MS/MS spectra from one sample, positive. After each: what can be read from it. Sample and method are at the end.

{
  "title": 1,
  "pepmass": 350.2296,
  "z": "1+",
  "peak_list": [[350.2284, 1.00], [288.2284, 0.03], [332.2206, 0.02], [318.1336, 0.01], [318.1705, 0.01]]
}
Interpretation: Best ion formula, uncertain: C18H33NNaO4+. It comes off at 7.9 min.

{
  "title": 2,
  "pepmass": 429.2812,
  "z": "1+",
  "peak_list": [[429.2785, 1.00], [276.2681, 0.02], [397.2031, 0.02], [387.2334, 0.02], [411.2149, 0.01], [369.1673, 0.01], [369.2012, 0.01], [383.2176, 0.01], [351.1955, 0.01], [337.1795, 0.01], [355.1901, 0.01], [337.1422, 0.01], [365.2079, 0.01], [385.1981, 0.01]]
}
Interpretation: Best ion formula, uncertain: C21H42NaO7+. This ion alone may not settle the call. It comes off at 8.3 min.

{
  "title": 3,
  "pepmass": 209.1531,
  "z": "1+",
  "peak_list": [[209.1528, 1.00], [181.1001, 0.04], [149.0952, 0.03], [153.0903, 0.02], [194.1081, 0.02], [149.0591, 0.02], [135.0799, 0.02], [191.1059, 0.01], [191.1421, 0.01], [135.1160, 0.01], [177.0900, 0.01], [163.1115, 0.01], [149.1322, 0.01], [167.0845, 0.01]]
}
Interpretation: Ion formula C13H21O2+; adduct and structure open. It comes off at 7.8 min.

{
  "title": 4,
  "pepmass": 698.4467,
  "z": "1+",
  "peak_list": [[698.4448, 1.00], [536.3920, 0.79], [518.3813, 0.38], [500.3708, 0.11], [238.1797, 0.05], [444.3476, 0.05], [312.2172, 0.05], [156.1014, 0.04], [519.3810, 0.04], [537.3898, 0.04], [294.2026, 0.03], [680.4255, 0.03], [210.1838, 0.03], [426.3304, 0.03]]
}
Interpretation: Losses from the precursor: C6H10O5 to 536.3920, C6H12O6 to 518.3813. By mass alone: 156.1014 C8H14NO2+. Formula: undetermined. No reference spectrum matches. It comes off at 8.1 min.

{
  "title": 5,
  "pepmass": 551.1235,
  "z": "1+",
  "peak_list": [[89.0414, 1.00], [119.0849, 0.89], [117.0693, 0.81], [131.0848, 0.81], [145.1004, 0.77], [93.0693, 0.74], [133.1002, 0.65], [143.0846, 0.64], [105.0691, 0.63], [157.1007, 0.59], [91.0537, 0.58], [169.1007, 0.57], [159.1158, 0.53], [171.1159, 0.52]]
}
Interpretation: By mass alone: 171.1159 C13H15+, 169.1007 C13H13+, 159.1158 C12H15+, 157.1007 C12H13+, 145.1004 C11H13+, 143.0846 C11H11+, 133.1002 C10H13+, 131.0848 C10H11+, 119.0849 C9H11+, 117.0693 C9H9+, 105.0691 C8H9+, 93.0693 C7H9+, 91.0537 C7H7+. Possible markers: 91.0537 (benzyl or tropylium). Formula: undetermined. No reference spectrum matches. It comes off at 8.4 min.

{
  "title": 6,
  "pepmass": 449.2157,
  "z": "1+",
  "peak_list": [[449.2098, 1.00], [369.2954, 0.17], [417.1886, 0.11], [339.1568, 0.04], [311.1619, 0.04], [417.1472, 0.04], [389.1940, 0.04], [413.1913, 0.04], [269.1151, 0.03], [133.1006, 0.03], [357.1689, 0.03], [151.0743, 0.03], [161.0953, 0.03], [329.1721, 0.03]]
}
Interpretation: Losses from the precursor: CH4O to 417.1886, C2H4O2 to 389.1940. By mass alone: 133.1006 C10H13+. Formula: undetermined. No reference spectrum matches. It comes off at 8.2 min.

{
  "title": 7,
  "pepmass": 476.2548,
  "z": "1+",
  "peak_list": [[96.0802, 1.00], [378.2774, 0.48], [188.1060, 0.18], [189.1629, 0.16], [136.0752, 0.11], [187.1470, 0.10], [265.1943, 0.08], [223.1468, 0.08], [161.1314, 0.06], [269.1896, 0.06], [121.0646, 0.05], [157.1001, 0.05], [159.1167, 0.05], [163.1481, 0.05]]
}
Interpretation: Losses from the precursor: H3PO4 to 378.2774. By mass alone: 161.1314 C12H17+, 157.1001 C12H13+, 136.0752 C8H10NO+, 121.0646 C8H9O+, 96.0802 C6H10N+. Candidate ion formulas, none certain: C26H39NO5P+ (score 0.24, explains 97%). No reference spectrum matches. It comes off at 8.5 min.

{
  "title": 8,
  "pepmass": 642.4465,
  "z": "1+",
  "peak_list": [[624.4343, 1.00, "C37H58N3O5+ loss of H2O"], [642.4476, 0.56, "C37H60N3O6+ precursor"], [166.1218, 0.49, "C10H16NO+"], [606.4236, 0.43, "C37H56N3O4+ loss of 2 H2O"], [272.1993, 0.36, "C18H26NO+"], [164.1426, 0.36, "C11H18N+"], [290.2097, 0.27, "C18H28NO2+"], [318.2039, 0.13, "C19H28NO3+"], [150.1274, 0.13, "C10H16N+"], [98.0960, 0.11, "C6H12N+"], [168.1384, 0.08], [162.1280, 0.08], [527.3445, 0.07, "C31H47N2O5+"], [300.1958, 0.07]]
}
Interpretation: Best ion formula, uncertain: C37H60N3O6+. Confidence 0.80. It comes off at 7.6 min.

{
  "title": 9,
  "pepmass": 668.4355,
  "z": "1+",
  "peak_list": [[668.4334, 1.00, "C36H62NO10+ precursor"], [536.3914, 0.71, "C31H54NO6+"], [518.3809, 0.26, "C31H52NO5+"], [500.3692, 0.07, "C31H50NO4+"], [537.3970, 0.03], [156.0983, 0.03], [444.3445, 0.03, "C28H46NO3+"], [312.2131, 0.03], [238.1766, 0.02]]
}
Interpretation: Best ion formula, uncertain: C36H62NO10+. A better scan would help confirm this. Confidence 0.67. It comes off at 7.8 min.

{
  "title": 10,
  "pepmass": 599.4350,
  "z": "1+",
  "peak_list": [[117.0904, 1.00, "C6H13O2+"], [59.0493, 0.84, "C3H7O+"], [115.0753, 0.19, "C6H11O2+"], [277.0851, 0.18], [175.1330, 0.15], [555.2505, 0.10], [151.0746, 0.09, "C9H11O2+"], [109.1014, 0.09, "C8H13+"], [135.0805, 0.09, "C9H11O+"], [149.0960, 0.09, "C10H13O+"], [107.0853, 0.09, "C8H11+"], [187.0751, 0.09, "C12H11O2+"], [173.0962, 0.09, "C12H13O+"], [101.0961, 0.09, "C6H13O+"]]
}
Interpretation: [M+H]+ of C30H62O11, probably PPG (10), CC(O)COC(C)COC(C)COC(C)COC(C)COC(C)COC(C)COC(C)COC(C)COC(C)CO. Confidence 0.75. It comes off at 8.3 min.
Chance of each structure for C30H62O11 [M+H]+: PPG (10), CC(O)COC(C)COC(C)COC(C)COC(C)COC(C)COC(C)COC(C)COC(C)COC(C)CO: 0.75; CC(O)COC(C)COC(C)COC(C)COC(C)COCC(C)OCC(C)OCC(C)OCC(C)OCC(C)O: 0.13; none of these: 0.12

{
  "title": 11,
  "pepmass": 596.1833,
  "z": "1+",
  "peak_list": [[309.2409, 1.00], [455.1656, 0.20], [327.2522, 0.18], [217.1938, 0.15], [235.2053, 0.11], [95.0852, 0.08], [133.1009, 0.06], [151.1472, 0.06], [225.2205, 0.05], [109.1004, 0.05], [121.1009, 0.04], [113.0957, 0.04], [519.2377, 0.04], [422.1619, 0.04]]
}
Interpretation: By mass alone: 151.1472 C11H19+, 133.1009 C10H13+, 95.0852 C7H11+. Formula: undetermined. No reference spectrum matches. It comes off at 7.9 min.

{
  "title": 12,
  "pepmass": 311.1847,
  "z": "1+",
  "peak_list": [[237.1111, 1.00, "C13H17O4+ loss of C4H10O"], [209.1163, 0.54, "C12H17O3+"], [255.1215, 0.15, "C13H19O5+ loss of C4H8"], [311.1836, 0.03, "C17H27O5+ precursor"]]
}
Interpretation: C17H27O5+; most likely C17H26O5 as [M+H]+. No structure assigned. Confidence 0.83. It comes off at 8.1 min.

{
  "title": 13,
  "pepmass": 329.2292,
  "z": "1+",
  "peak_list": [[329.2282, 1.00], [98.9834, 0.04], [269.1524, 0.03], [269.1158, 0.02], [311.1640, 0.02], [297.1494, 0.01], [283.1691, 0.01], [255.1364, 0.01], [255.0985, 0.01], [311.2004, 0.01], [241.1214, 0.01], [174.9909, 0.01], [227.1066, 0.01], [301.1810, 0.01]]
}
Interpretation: Ion formula C16H34NaO5+; adduct and structure open. This ion alone may not settle the call. It comes off at 8.2 min.

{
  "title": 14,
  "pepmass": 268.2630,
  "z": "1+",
  "peak_list": [[268.2622, 1.00, "C17H34NO+ precursor"], [156.1730, 0.01, "C10H22N+"], [211.2045, 0.01, "C14H27O+ loss of C3H7N"], [244.0290, 0.01], [253.0995, 0.01]]
}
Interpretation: C17H34NO+; most likely C17H33NO as [M+H]+. No structure assigned. A better scan would help confirm this. Confidence 0.82. It comes off at 8.5 min.

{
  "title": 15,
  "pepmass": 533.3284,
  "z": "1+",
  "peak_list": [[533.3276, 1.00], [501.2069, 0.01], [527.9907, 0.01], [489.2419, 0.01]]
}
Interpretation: Best ion formula, uncertain: C25H50NaO10+. This ion alone may not settle the call. It comes off at 8.4 min.

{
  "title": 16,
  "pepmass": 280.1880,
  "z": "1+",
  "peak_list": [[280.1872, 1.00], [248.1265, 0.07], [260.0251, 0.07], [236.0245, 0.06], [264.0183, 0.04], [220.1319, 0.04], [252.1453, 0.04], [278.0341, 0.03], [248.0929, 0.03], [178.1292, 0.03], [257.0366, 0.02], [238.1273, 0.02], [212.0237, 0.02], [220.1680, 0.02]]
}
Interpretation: Ion formula C14H27NNaO3+; adduct and structure open. This ion alone may not settle the call. It comes off at 8.0 min.

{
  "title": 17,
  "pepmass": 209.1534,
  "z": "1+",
  "peak_list": [[209.1523, 1.00, "C13H21O2+ precursor"], [153.0902, 0.02, "C9H13O2+ loss of C4H8"], [181.1002, 0.01], [149.0955, 0.01, "C10H13O+ loss of C3H8O"], [194.1080, 0.01], [135.0796, 0.01, "C9H11O+ loss of C4H10O"]]
}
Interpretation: C13H21O2+; most likely C13H20O2 as [M+H]+. No structure assigned. Confidence 0.78. It comes off at 8.1 min.

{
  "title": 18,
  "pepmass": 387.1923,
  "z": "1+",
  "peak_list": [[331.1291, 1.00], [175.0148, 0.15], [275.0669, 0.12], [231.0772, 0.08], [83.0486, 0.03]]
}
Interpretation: Best ion formula, uncertain: C21H27N2O5+. A better scan would help confirm this. It comes off at 8.4 min.

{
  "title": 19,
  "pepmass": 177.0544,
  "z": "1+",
  "peak_list": [[149.0227, 1.00, "C8H5O3+ loss of C2H4"]]
}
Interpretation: Tentatively Monoethyl phthalate, CCOC(=O)c1ccccc1C(=O)O (C10H10O4, [M+H-H2O]+). Confidence 0.63. It comes off at 7.8 min.
Chance of each structure for C10H10O4 [M+H-H2O]+: Monoethyl phthalate, CCOC(=O)c1ccccc1C(=O)O: 0.63; none of these: 0.37

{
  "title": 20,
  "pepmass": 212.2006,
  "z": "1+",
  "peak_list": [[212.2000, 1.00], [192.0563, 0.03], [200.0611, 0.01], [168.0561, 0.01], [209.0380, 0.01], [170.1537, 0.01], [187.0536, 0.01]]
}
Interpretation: Best ion formula, uncertain: C13H26NO+. A better scan would help confirm this. It comes off at 8.2 min.

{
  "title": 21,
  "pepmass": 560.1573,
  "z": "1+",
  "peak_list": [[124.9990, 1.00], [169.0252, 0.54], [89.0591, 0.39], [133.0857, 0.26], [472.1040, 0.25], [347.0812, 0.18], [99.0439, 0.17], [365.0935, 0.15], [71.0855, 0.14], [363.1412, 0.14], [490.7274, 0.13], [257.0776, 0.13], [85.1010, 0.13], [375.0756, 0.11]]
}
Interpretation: By mass alone: 133.0857 C6H13O3+, 99.0439 C5H7O2+, 89.0591 C4H9O2+, 85.1010 C6H13+, 71.0855 C5H11+. Possible markers: 133.0857 (polyethylene glycol unit), 89.0591 (polyethylene glycol unit). Candidate ion formulas, none certain: C21H31NNaO15+ (score 0.44, explains 81%). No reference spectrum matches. It comes off at 8.2 min.

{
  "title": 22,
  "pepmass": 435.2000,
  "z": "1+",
  "peak_list": [[435.2015, 1.00, "C23H31O8+ precursor"], [403.1742, 0.06, "C22H27O7+ loss of CH4O"], [355.2802, 0.06], [357.1664, 0.05], [325.1411, 0.05, "C20H21O4+"], [417.1868, 0.04], [311.1633, 0.03, "C20H23O3+"], [375.1350, 0.03], [301.1420, 0.03, "C18H21O4+"], [343.1537, 0.03], [297.1458, 0.03], [283.1328, 0.03], [269.1160, 0.03, "C17H17O3+"], [361.1628, 0.03, "C20H25O6+ loss of C3H6O2"]]
}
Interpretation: Best ion formula, uncertain: C23H31O8+. Confidence 0.89. It comes off at 7.6 min.

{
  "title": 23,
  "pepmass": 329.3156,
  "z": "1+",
  "peak_list": [[268.2624, 1.00, "C17H34NO+ loss of C2H7NO"], [329.3146, 0.06, "C19H41N2O2+ precursor"]]
}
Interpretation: Tentatively N,N-dimethyl-3-(tetradecanoylamino)propan-1-amine oxide, CCCCCCCCCCCCCC(=O)NCCC[N+](C)(C)[O-] or a related isomer (C19H40N2O2, [M+H]+). Confidence 0.65. It comes off at 8.4 min.
Chance of each structure for C19H40N2O2 [M+H]+: N,N-dimethyl-3-(tetradecanoylamino)propan-1-amine oxide, CCCCCCCCCCCCCC(=O)NCCC[N+](C)(C)[O-]: 0.65; none of these: 0.35

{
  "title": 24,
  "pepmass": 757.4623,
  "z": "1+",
  "peak_list": [[757.4608, 1.00, "C42H65N2O10+ precursor"], [697.4376, 0.69, "C40H61N2O8+ loss of C2H4O2"], [739.4516, 0.27, "C42H63N2O9+ loss of H2O"], [679.4282, 0.22, "C40H59N2O7+ loss of C2H6O3"], [151.0747, 0.06, "C9H11O2+"], [250.0725, 0.06], [702.9754, 0.05], [734.4728, 0.05], [418.1887, 0.05], [124.9984, 0.05, "C4HN2O3+"], [169.0246, 0.04], [657.3062, 0.04], [173.9310, 0.04], [152.0259, 0.04]]
}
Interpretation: Best ion formula, uncertain: C42H65N2O10+. A better scan would help confirm this. Confidence 0.86. It comes off at 8.1 min.

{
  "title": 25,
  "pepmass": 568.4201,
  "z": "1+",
  "peak_list": [[568.4179, 1.00, "C32H58NO7+ precursor"], [550.4072, 0.54, "C32H56NO6+ loss of H2O"], [326.2306, 0.19, "C18H32NO4+"], [170.1166, 0.14, "C9H16NO2+"], [532.3966, 0.12, "C32H54NO5+ loss of 2 H2O"], [462.3565, 0.06, "C28H48NO4+"], [480.3661, 0.06, "C28H50NO5+ loss of C4H8O2"], [308.2208, 0.06, "C18H30NO3+"], [298.2364, 0.05, "C17H32NO3+"], [470.3016, 0.04], [444.3457, 0.03], [280.2258, 0.03, "C17H30NO2+"], [488.3649, 0.03], [316.1649, 0.03]]
}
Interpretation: Best ion formula, uncertain: C32H58NO7+. Confidence 0.82. It comes off at 7.7 min.

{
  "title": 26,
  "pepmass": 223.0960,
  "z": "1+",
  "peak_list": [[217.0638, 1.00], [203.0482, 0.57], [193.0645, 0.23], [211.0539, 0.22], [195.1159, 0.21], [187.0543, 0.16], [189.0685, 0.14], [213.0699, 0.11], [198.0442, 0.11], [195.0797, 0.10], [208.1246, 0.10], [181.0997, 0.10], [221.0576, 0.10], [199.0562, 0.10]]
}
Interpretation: Ion formula C12H15O4+; adduct and structure open. A better scan would help confirm this. It comes off at 7.8 min.

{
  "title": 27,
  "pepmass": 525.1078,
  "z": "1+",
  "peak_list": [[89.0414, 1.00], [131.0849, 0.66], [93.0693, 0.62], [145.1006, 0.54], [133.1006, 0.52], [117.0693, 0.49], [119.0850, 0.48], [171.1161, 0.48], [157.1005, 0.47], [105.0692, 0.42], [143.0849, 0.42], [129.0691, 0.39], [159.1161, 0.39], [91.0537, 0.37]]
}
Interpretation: By mass alone: 171.1161 C13H15+, 159.1161 C12H15+, 157.1005 C12H13+, 145.1006 C11H13+, 143.0849 C11H11+, 133.1006 C10H13+, 131.0849 C10H11+, 129.0691 C10H9+, 119.0850 C9H11+, 117.0693 C9H9+, 105.0692 C8H9+, 93.0693 C7H9+, 91.0537 C7H7+. Possible markers: 91.0537 (benzyl or tropylium). Formula: undetermined. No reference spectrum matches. It comes off at 7.9 min.

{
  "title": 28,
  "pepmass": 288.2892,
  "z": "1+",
  "peak_list": [[288.2883, 1.00, "C17H38NO2+ precursor"], [106.0856, 0.06, "C4H12NO2+"], [279.0213, 0.01], [88.0751, 0.01, "C4H10NO+"]]
}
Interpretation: Ion formula C17H38NO2+; adduct and structure open. Confidence 1.00. It comes off at 7.6 min.
Chance of each structure for C17H34O2 [M+NH4]+: FA 17:0, CCCCCCCCCCCCCCCCC(=O)O: 0.30; Methyl hexadecanoate, CCCCCCCCCCCCCCCC(=O)OC: 0.17; none of these: 0.53

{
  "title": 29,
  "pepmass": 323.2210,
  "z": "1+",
  "peak_list": [[231.1733, 1.00, "C16H23O+ loss of C3H8O3"], [133.1006, 0.54, "C10H13+"], [213.1630, 0.48, "C16H21+"], [291.1585, 0.41], [147.1167, 0.32, "C11H15+"], [121.1004, 0.22, "C9H13+"], [203.1788, 0.20, "C15H23+"], [287.9986, 0.20], [245.1523, 0.19, "C16H21O2+ loss of C3H10O2"], [119.0853, 0.17, "C9H11+"], [231.1018, 0.17], [263.1593, 0.16], [231.1398, 0.15], [135.1166, 0.15, "C10H15+"]]
}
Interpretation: Best ion formula, uncertain: C19H31O4+. Confidence 0.74. It comes off at 8.2 min.

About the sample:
Source given for the study: environmental samples
Mass spectrometer: LTQ Orbitrap Elite
This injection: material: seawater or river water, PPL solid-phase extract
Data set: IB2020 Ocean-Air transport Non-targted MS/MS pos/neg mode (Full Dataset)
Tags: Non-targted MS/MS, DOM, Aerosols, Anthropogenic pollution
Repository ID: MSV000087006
